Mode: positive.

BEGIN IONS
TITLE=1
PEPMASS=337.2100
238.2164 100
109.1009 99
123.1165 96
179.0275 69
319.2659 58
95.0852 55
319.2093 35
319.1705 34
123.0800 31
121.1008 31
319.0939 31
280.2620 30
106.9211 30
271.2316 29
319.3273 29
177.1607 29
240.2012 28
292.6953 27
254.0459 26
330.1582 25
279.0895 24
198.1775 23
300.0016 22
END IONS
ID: Best ion formula, uncertain: C18H29N2O4+. Retention 4559 s.

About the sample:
Organism: Homo sapiens
MS platform: LTQ Orbitrap Velos
This injection: material: primary human airway epithelial cells; time: 0 h; method: lipidomics LC-MS/MS positive mode, HSS T3 column, LTQ Orbitrap Velos; treatment: mock infection
Title: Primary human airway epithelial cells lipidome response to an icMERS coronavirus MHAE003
